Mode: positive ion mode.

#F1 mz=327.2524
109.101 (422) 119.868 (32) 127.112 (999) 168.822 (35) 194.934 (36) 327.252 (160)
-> Small ions: 127.112 C8H15O+, 109.101 C8H13+. Formula: undetermined. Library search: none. tR 502 s.

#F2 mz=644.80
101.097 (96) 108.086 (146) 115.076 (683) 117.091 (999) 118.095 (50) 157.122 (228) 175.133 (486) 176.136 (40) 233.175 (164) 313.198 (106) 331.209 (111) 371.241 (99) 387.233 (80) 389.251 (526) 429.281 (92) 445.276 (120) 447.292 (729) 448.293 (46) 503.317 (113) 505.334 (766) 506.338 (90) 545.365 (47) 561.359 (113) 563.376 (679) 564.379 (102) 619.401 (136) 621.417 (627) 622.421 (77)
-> Small ions: 157.122 C9H17O2+, 117.091 C6H13O2+, 115.076 C6H11O2+, 101.097 C6H13O+. Formula: undetermined. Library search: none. tR 511 s.

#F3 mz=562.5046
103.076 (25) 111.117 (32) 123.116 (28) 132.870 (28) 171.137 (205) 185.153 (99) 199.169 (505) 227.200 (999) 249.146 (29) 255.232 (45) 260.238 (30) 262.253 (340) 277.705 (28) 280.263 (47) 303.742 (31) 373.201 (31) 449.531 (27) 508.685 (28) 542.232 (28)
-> Formula: undetermined. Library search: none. tR 515 s.

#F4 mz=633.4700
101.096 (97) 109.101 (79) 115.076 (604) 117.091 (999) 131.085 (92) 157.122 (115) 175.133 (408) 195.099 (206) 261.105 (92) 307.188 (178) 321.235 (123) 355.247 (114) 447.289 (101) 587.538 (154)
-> Small ions: 157.122 C9H17O2+, 131.085 C10H11+, 117.091 C6H13O2+, 115.076 C6H11O2+, 109.101 C8H13+, 101.096 C6H13O+. Formula: undetermined. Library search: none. tR 515 s.

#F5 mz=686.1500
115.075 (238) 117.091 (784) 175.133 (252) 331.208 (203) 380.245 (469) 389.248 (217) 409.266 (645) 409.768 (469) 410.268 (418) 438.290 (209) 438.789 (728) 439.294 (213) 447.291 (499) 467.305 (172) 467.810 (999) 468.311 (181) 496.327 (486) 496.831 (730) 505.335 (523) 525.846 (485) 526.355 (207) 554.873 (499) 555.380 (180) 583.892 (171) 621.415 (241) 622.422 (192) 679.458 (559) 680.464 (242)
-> Small ions: 117.091 C6H13O2+, 115.075 C6H11O2+. Formula: undetermined. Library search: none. tR 531 s.

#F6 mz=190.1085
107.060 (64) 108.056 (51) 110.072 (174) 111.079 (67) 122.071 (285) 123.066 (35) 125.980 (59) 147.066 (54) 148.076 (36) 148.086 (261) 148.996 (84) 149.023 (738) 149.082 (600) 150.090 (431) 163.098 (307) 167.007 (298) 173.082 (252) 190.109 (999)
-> Small ions: 163.098 C8H11N4+, 149.082 C7H9N4+, 148.086 C8H10N3+, 147.066 C7H7N4+, 122.071 C6H8N3+, 107.060 C6H7N2+. Formula: undetermined. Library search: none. tR 533 s.

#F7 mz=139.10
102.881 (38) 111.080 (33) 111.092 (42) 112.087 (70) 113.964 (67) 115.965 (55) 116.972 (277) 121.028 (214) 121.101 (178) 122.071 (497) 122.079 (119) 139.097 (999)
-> Small ions: 111.092 C6H11N2+. Formula: undetermined. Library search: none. tR 577 s.

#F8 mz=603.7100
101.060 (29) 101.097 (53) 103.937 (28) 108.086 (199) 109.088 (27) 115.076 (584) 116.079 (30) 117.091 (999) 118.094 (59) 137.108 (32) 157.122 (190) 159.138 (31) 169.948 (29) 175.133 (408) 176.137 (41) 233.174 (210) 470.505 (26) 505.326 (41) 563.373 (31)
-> Small ions: 157.122 C9H17O2+, 117.091 C6H13O2+, 115.076 C6H11O2+, 101.097 C6H13O+. Formula: undetermined. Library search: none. tR 601 s.

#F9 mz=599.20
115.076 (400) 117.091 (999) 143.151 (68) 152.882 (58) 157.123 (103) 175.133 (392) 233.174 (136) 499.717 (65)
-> Small ions: 157.123 C9H17O2+, 117.091 C6H13O2+, 115.076 C6H11O2+. Formula: undetermined. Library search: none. tR 601 s.

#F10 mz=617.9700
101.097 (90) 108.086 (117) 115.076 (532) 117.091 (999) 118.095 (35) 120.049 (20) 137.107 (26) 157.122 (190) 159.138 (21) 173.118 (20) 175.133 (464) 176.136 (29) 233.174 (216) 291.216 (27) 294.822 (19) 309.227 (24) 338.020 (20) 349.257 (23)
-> Small ions: 157.122 C9H17O2+, 117.091 C6H13O2+, 115.076 C6H11O2+, 101.097 C6H13O+. Formula: undetermined. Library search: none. tR 615 s.

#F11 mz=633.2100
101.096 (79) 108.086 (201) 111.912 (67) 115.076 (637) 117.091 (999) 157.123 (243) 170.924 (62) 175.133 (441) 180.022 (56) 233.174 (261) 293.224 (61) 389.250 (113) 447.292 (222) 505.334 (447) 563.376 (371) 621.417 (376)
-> Small ions: 157.123 C9H17O2+, 117.091 C6H13O2+, 115.076 C6H11O2+, 101.096 C6H13O+. Formula: undetermined. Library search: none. tR 632 s.

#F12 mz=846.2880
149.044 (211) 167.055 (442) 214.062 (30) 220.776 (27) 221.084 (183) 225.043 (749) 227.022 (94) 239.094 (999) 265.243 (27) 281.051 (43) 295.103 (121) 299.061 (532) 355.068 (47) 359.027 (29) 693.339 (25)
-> Reads as siloxane background ion. tR 656 s.

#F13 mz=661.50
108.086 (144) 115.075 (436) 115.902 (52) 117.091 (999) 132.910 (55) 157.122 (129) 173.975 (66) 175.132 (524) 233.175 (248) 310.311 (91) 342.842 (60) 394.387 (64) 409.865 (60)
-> Small ions: 157.122 C9H17O2+, 117.091 C6H13O2+, 115.075 C6H11O2+. Formula: undetermined. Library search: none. tR 676 s.

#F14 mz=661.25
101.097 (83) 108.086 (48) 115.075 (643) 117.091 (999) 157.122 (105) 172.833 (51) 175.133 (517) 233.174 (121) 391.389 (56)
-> Small ions: 117.091 C6H13O2+, 115.075 C6H11O2+, 101.097 C6H13O+. Formula: undetermined. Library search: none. tR 682 s.

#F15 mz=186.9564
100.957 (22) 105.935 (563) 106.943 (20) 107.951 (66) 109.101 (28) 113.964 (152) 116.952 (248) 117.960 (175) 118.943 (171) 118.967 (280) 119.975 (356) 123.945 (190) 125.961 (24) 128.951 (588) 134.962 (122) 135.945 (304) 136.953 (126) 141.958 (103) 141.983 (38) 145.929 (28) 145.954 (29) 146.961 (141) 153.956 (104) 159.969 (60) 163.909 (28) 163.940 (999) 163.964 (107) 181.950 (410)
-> Reads as inorganic or metal-containing ion. tR 701 s.

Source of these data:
Listed for the study as a whole: Homo sapiens, Felis catus
Instrument: qExactive
Sample: extract: 70% methanol swab extract; method: C18 reversed phase, positive mode, QExactive, data-dependent MS/MS
Data set: Fermentation Festival Samples GNPS
